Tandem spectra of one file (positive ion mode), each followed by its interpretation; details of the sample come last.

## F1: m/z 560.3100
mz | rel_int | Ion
70.0655 | 40.9 | C4H8N+
72.0811 | 21.4 | C4H10N+
84.0445 | 12.0 | C4H6NO+
84.0810 | 13.7 | C5H10N+
86.0966 | 100.0 | C5H12N+
110.0714 | 11.4 | C5H8N3+
129.1022 | 14.8 | 
131.0817 | 27.9 | C5H11N2O2+
159.0920 | 43.4 | C10H11N2+
201.1237 | 15.2 | C9H17N2O3+
-> C25H46N5O7S+; most likely C25H45N5O7S as [M+H]+. No structure assigned. This scan alone may not settle the call. Retention time: 3.0 min.

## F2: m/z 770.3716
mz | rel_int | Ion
70.0655 | 100.0 | C4H8N+
72.0811 | 34.6 | C4H10N+
86.0965 | 33.1 | C5H12N+
120.0809 | 55.4 | C8H10N+
171.1129 | 19.4 | C8H15N2O2+
185.1651 | 15.1 | C10H21N2O+
199.1080 | 27.4 | C9H15N2O3+
219.1128 | 15.8 | C12H15N2O2+
288.1336 | 16.3 | C15H18N3O3+
318.1660 | 39.3 | C13H24N3O6+
-> Best ion formula, uncertain: C37H52N7O11+. Likely class: Carboxylic acids and derivatives. Retention time: 3.0 min.

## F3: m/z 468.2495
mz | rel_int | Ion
72.0811 | 39.4 | C4H10N+
86.0966 | 32.8 | C5H12N+
145.0287 | 25.1 | C9H5O2+
147.0442 | 53.9 | C9H7O2+
177.0548 | 100.0 | C10H9O3+
204.1021 | 61.2 | C12H14NO2+
234.1126 | 50.9 | C13H16NO3+
292.2018 | 39.6 | C16H26N3O2+
322.2128 | 34.8 | C17H28N3O3+
468.2483 | 41.2 | C26H34N3O5+ precursor
-> Tentatively COc1cc(C=CC(=O)NCCCCNCCCNC(=O)C=Cc2ccc(O)cc2)ccc1O or a related isomer (C26H33N3O5, [M+H]+). Retention time: 3.0 min.
Ranked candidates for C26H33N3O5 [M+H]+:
- 22% COc1cc(C=CC(=O)NCCCN(CCCCN)C(=O)C=Cc2ccc(O)cc2)ccc1O
- 21% COc1cc(C=CC(=O)N(CCCCN)CCCNC(=O)C=Cc2ccc(O)cc2)ccc1O
- 5% COc1cc(C=CC(=O)N(CCCN)CCCCNC(=O)C=Cc2ccc(O)cc2)ccc1O
- 3% COc1cc(C=CC(=O)NCCCCNCCCNC(=O)C=Cc2ccc(O)cc2)ccc1O
- 49% other

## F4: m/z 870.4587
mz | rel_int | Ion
70.0655 | 100.0 | C4H8N+
86.0966 | 20.0 | C5H12N+
185.0926 | 16.9 | C8H13N2O3+
186.0870 | 15.8 | C7H12N3O3+
213.0871 | 45.7 | C9H13N2O4+
215.1390 | 16.1 | C10H19N2O3+
269.1242 | 9.4 | 
270.1080 | 23.6 | C11H16N3O5+
287.1352 | 27.6 | 
398.1667 | 37.5 | 
-> C38H64N9O14+; most likely C38H63N9O14 as [M+H]+. No structure assigned. Retention time: 3.0 min.

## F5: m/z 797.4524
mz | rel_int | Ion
70.0655 | 61.2 | C4H8N+
72.0811 | 63.0 | C4H10N+
86.0966 | 39.5 | C5H12N+
147.0766 | 29.4 | C5H11N2O3+
200.1398 | 12.8 | C9H18N3O2+
212.1032 | 100.0 | C9H14N3O3+
214.1189 | 29.7 | C9H16N3O3+
260.1603 | 17.1 | C11H22N3O4+
325.1877 | 26.5 | 
471.2567 | 46.3 | 
-> C35H61N10O11+; most likely C35H60N10O11 as [M+H]+. No structure assigned. Retention time: 3.0 min.

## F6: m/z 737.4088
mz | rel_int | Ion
72.0811 | 52.2 | C4H10N+
86.0965 | 100.0 | C5H12N+
136.0758 | 50.4 | C8H10NO+
185.1650 | 86.5 | C10H21N2O+
213.1599 | 69.8 | C11H21N2O2+
243.1338 | 17.9 | C11H19N2O4+
249.1598 | 19.9 | C14H21N2O2+
265.1183 | 19.7 | C13H17N2O4+
293.1130 | 15.7 | C14H17N2O5+
342.2026 | 32.2 | C16H28N3O5+
-> C35H57N6O11+; most likely C35H56N6O11 as [M+H]+. No structure assigned. Retention time: 3.0 min.

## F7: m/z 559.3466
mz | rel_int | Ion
70.0655 | 21.8 | C4H8N+
72.0811 | 15.3 | C4H10N+
84.0445 | 9.3 | C4H6NO+
84.0810 | 11.5 | C5H10N+
86.0965 | 100.0 | C5H12N+
129.1022 | 10.5 | 
162.0550 | 26.7 | C9H8NO2+
173.1284 | 10.4 | C8H17N2O2+
201.1234 | 8.9 | C9H17N2O3+
297.1553 | 10.8 | 
-> C25H47N6O8+; most likely C25H46N6O8 as [M+H]+. No structure assigned. Retention time: 3.0 min.

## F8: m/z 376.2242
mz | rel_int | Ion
70.0655 | 100.0 | C4H8N+
86.0966 | 41.1 | C5H12N+
104.0528 | 8.9 | 
120.0809 | 19.2 | C8H10N+
143.1180 | 10.2 | C7H15N2O+
183.1493 | 27.1 | C10H19N2O+
188.0707 | 21.2 | C11H10NO2+
211.1444 | 12.0 | C11H19N2O2+
217.1357 | 25.0 | 
263.1390 | 13.0 | C14H19N2O3+
-> C20H30N3O4+; most likely C20H29N3O4 as [M+H]+. No structure assigned. Retention time: 3.0 min.

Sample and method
Species: Mus musculus
Instrument: Q Exactive
Extract: methanol-water (1:1)
Method: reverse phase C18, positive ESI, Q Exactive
Material: ileum
Project: ABX 3D Mouse Plates 1-16
Keywords: 3DMouse
